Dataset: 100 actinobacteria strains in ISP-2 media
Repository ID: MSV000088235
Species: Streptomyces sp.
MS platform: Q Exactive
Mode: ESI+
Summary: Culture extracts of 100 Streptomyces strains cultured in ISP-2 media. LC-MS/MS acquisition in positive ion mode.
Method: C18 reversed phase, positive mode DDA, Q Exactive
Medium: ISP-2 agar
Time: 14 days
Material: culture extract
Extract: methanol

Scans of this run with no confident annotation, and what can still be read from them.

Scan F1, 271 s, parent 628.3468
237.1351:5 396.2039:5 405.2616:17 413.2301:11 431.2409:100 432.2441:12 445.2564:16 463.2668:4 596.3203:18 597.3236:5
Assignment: Tentative composition C31H46N7O7+. A better scan would help confirm this. Estimated probability 0.77.
Fragment ions: m/z 237.1351 C11H17N4O2+ | m/z 596.3203 C30H42N7O6+ (CH4O lost)

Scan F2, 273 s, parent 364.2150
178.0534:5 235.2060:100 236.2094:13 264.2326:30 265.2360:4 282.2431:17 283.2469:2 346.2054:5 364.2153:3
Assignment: Formula candidates: C17H34NO5S+ 0.87. If right, neutral C17H33NO5S, [M+H]+. Under C17H34NO5S+: assigned ions: 346.2054 C17H32NO4S+, 282.2431 C17H32NO2+, 264.2326 C17H30NO+, 235.2060 C16H27O+, 178.0534 C6H12NO3S+.

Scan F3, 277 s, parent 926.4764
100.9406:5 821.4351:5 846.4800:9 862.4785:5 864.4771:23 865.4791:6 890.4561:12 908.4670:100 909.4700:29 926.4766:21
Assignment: Precursor loses H2O to 908.4670, 2 H2O to 890.4561.

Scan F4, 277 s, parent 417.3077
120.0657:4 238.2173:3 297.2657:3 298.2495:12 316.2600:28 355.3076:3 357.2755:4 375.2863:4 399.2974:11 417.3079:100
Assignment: Formula candidates: C20H41N4O5+ 0.62. If right, neutral C20H40N4O5, [M+H]+. Under C20H41N4O5+: fragments: 399.2974 C20H39N4O4+, 375.2863 C19H39N2O5+, 357.2755 C19H37N2O4+, 355.3076 C19H39N4O2+, 316.2600 C16H34N3O3+, 298.2495 C16H32N3O2+, 297.2657 C16H33N4O+, 238.2173 C15H28NO+, 120.0657 C4H10NO3+. Precursor loses H2O to 399.2974.

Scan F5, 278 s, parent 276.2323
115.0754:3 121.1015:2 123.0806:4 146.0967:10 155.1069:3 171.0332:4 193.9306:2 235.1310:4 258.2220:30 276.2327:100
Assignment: Ion C18H30NO+, likely [M+H]+ of C18H29NO; structure open. Estimated probability 0.77.
Fragment ions: m/z 121.1015 C9H13+ | m/z 123.0806 C8H11O+ | m/z 146.0967 C10H12N+ | m/z 258.2220 C18H28N+ (H2O lost) | m/z 276.2327 C18H30NO+ (precursor)

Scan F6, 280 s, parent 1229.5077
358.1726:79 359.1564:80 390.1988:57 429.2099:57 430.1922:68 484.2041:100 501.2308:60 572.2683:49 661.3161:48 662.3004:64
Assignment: Unassigned.

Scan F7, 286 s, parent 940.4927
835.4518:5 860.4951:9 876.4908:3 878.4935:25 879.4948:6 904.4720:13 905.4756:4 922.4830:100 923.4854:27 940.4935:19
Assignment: Precursor loses H2O to 922.4830, 2 H2O to 904.4720.

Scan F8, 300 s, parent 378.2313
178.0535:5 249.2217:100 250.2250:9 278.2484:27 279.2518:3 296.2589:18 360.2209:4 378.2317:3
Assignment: Tentative composition C18H36NO5S+. Estimated probability 0.68.
Fragment ions: m/z 178.0535 C6H12NO3S+ | m/z 249.2217 C17H29O+ | m/z 278.2484 C18H32NO+ (H4O4S lost) | m/z 296.2589 C18H34NO2+ (H2O3S lost) | m/z 378.2317 C18H36NO5S+ (precursor)

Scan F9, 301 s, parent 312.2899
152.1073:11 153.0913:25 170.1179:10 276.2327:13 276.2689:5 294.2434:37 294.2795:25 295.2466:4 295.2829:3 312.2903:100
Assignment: Ion C19H38NO2+, likely [M+H]+ of C19H37NO2; structure open. Estimated probability 0.72.
Fragment ions: m/z 152.1073 C9H14NO+ | m/z 153.0913 C9H13O2+ | m/z 170.1179 C9H16NO2+ | m/z 276.2689 C19H34N+ (2 H2O lost) | m/z 294.2795 C19H36NO+ (H2O lost) | m/z 312.2903 C19H38NO2+ (precursor)

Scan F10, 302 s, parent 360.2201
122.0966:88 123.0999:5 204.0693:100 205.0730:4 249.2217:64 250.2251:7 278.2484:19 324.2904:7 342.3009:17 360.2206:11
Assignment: Formula candidates: C18H34NO4S+ 0.54. If right, neutral C18H33NO4S, [M+H]+. Under C18H34NO4S+: fragments: 278.2484 C18H32NO+, 249.2217 C17H29O+, 204.0693 C8H14NO3S+, 122.0966 C8H12N+.

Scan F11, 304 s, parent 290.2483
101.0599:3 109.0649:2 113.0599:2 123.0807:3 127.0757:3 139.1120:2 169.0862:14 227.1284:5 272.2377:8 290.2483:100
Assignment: Tentative composition C19H32NO+. This ion alone may not settle the call.

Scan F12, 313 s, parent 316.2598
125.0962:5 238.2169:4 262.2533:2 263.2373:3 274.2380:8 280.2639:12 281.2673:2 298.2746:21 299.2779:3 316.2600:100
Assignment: Small ions: 125.0962 C8H13O+.

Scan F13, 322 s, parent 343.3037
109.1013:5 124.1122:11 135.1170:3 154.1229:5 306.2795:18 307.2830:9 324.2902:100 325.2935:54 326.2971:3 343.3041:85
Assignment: Ion C20H40NO3+, likely [M+H]+ of C20H39NO3; structure open. The selected precursor is its M+1 isotope peak. Estimated probability 0.85.

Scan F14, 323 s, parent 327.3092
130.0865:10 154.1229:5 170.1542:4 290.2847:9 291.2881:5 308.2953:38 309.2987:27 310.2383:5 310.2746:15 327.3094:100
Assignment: Precursor loses H2O to 309.2987, 2 H2O to 291.2881.

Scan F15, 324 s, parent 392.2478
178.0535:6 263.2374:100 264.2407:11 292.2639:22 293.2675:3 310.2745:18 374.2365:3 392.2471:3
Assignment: Formula candidates: C19H38NO5S+ 0.21.

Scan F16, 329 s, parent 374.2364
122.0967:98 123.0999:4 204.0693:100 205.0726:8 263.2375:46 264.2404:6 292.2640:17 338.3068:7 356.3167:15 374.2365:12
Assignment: Formula candidates: C19H36NO4S+ 0.88. If right, neutral C19H35NO4S, [M+H]+. Under C19H36NO4S+: fragments: 292.2640 C19H34NO+, 263.2375 C18H31O+, 204.0693 C8H14NO3S+, 122.0967 C8H12N+.

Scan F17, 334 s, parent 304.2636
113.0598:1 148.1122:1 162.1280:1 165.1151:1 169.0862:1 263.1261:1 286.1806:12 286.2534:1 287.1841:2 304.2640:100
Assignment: Small ions: 162.1280 C11H16N+, 148.1122 C10H14N+.

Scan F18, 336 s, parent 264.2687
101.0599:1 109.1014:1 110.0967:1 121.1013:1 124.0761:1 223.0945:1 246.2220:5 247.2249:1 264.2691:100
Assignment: Small ions: 121.1013 C9H13+, 110.0967 C7H12N+, 109.1014 C8H13+.

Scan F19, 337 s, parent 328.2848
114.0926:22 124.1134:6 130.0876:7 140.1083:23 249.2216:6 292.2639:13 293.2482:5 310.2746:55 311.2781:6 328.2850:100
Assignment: Ion C19H38NO3+, likely [M+H]+ of C19H37NO3; structure open. A better scan would help confirm this. Estimated probability 0.78.
Fragment ions: m/z 249.2216 C17H29O+ (C2H9NO2 lost) | m/z 292.2639 C19H34NO+ (2 H2O lost) | m/z 293.2482 C19H33O2+ (H2O + NH3 lost) | m/z 310.2746 C19H36NO2+ (H2O lost) | m/z 328.2850 C19H38NO3+ (precursor)

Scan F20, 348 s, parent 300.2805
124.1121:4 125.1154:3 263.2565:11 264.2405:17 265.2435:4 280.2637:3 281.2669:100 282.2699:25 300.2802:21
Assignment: Tentative composition C18H36NO2+. The selected precursor is its M+2 isotope peak.

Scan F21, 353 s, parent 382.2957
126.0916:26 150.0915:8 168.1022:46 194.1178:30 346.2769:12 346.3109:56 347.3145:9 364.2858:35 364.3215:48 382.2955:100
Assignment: Ion formula C22H40NO4+; adduct and structure open. Estimated probability 0.94.
Fragment ions: m/z 126.0916 C7H12NO+ | m/z 150.0915 C9H12NO+ | m/z 168.1022 C9H14NO2+ | m/z 194.1178 C11H16NO2+ | m/z 364.2858 C22H38NO3+ (H2O lost) | m/z 382.2955 C22H40NO4+ (precursor)

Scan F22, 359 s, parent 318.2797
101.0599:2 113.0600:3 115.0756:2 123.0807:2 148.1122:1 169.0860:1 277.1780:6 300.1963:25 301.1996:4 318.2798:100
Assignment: Small ions: 148.1122 C10H14N+, 123.0807 C8H11O+, 115.0756 C6H11O2+, 113.0600 C6H9O2+, 101.0599 C5H9O2+.

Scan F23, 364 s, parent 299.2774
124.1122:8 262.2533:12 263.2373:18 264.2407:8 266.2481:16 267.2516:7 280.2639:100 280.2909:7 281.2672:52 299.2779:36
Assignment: Precursor loses H2O to 281.2672.

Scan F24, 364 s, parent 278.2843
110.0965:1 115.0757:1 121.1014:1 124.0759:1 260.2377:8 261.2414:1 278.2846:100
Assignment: Ion formula C19H36N+; adduct and structure open. This ion alone may not settle the call.

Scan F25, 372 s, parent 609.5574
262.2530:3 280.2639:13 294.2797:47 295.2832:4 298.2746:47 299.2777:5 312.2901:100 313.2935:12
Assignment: Formula candidates: C37H73N2O4+ 0.72. Under C37H73N2O4+: fragments: 312.2901 C19H38NO2+, 298.2746 C18H36NO2+, 294.2797 C19H36NO+, 280.2639 C18H34NO+.

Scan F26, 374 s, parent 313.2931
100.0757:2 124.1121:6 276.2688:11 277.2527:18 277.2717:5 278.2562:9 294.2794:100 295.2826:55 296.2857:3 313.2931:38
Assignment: Precursor loses H2O to 295.2826.

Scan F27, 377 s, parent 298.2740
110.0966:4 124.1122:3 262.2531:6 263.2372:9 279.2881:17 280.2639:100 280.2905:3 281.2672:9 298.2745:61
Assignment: Tentatively the lipid SPB 18:2;O2 (C18H35NO2, [M+H]+). Estimated probability 0.61.
Fragment ions: m/z 262.2531 C18H32N+ (2 H2O lost) | m/z 263.2372 C18H31O+ (H2O + NH3 lost) | m/z 280.2639 C18H34NO+ (H2O lost) | m/z 298.2745 C18H36NO2+ (precursor)

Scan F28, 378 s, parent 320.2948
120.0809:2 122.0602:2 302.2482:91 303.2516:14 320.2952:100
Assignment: Ion formula C21H38NO+; adduct and structure open. This ion alone may not settle the call. Some main peaks are unassigned, so the spectrum may be mixed.

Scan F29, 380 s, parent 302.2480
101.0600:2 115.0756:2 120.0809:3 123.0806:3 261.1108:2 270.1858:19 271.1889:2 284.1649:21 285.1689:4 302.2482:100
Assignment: Ion formula C20H32NO+; adduct and structure open. This ion alone may not settle the call.

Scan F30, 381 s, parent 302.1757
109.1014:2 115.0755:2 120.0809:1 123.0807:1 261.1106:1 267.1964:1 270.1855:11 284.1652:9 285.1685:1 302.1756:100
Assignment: Tentative composition C18H24NO3+.

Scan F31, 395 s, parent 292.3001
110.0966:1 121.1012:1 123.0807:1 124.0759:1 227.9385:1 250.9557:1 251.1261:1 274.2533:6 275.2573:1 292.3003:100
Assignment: Ion formula C20H38N+; adduct and structure open. This ion alone may not settle the call.

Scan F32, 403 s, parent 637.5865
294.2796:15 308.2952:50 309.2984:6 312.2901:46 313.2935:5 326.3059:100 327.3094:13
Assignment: Formula candidates: C39H77N2O4+ 0.53. Under C39H77N2O4+: fragment formulas: 326.3059 C20H40NO2+, 312.2901 C19H38NO2+, 308.2952 C20H38NO+, 294.2796 C19H36NO+.

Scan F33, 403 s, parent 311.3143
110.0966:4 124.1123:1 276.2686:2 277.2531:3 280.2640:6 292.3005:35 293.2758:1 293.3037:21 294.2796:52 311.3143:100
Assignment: Precursor loses H2O to 293.3037. Small ions: 110.0966 C7H12N+.

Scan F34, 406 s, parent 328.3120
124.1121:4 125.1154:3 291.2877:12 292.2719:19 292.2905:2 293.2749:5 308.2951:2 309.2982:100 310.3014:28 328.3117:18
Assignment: Tentative composition C20H40NO2+. The selected precursor is its M+2 isotope peak.
